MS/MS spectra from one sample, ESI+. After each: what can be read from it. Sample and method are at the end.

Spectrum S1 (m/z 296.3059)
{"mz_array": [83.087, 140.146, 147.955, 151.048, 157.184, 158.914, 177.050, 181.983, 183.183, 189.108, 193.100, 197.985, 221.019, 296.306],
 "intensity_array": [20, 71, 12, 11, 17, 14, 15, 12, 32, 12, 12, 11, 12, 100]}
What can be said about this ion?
Fragments with one fitting formula: 83.087 C6H11+. Retention time: 0.3 min.

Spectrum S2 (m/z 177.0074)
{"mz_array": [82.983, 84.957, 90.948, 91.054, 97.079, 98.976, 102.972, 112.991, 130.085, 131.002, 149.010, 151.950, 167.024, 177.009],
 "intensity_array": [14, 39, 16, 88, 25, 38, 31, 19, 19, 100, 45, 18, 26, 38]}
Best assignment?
Neutral losses: CH2O2 to 131.002, CH2O2 + H2O to 112.991. Retention time: 0.3 min.

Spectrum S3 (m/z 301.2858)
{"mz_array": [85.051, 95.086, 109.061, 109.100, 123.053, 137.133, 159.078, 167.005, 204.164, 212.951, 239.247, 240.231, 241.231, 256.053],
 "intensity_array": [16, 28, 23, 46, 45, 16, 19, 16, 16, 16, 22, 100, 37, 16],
 "assignment": ["", "C7H11+", "", "C8H13+", "", "C10H17+", "", "", "", "", "C15H31N2+ loss of C2H6O2", "C15H30NO+ loss of C2H7NO", "", ""]}
Annotation?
Likely formula C17H36N2O2 ([M+H]+, ion C17H37N2O2+). Confidence 0.84. Retention time: 3.0 min.
Chance of each structure: lauramidopropyl dimethylamine oxide, CCCCCCCCCCCC(=O)NCCC[N+](C)(C)[O-] as [M+H]+, p=0.38; 3-(dodecanoylamino)propyl-hydroxy-dimethylazanium, CCCCCCCCCCCC(=O)NCCC[N+](C)(C)O as [M]+, p=0.05; N-[3-(1-hydroxyethylamino)propyl]dodecanamide, CCCCCCCCCCCC(=O)NCCCNC(C)O as [M+H]+, p=0.04; other, p=0.53

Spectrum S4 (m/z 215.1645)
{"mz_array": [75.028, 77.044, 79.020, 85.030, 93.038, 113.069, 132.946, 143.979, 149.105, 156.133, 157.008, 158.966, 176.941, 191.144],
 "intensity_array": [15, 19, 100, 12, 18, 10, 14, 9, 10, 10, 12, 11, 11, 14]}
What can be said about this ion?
Fragments with one fitting formula: 85.030 C4H5O2+. Retention time: 3.2 min.

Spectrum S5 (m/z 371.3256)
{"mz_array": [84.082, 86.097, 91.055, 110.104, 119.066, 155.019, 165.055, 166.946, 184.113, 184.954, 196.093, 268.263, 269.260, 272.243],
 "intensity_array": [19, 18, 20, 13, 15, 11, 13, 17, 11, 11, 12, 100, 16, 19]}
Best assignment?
Tentative formulas, best first: C21H43N2O3+, score 0.28. Fragments with one fitting formula: 91.055 C7H7+, 86.097 C5H12N+, 84.082 C5H10N+. Retention time: 3.2 min.

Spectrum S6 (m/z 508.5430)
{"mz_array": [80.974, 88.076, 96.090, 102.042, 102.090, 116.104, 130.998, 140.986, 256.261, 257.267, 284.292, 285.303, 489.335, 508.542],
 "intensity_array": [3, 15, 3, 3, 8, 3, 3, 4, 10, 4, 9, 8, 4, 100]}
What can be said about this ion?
Ion formula probably C34H70NO+. This scan alone may not settle the call. Retention time: 5.0 min.

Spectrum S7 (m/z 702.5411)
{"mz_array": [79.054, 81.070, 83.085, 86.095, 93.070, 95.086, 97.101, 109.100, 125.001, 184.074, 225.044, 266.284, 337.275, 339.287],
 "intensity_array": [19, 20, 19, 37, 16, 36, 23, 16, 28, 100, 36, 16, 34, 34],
 "assignment": ["C6H7+", "C6H9+", "C6H11+", "", "C7H9+", "C7H11+", "C7H13+", "C8H13+", "C2H6O4P+", "C5H15NO4P+", "", "C18H36N+", "C21H37O3+", "C21H39O3+"]}
Identity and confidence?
Ion formula probably C39H77NO7P+. Confidence 0.58. Retention time: 5.1 min.

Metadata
MS platform: maXis
Sample metadata: run type: blank
Title: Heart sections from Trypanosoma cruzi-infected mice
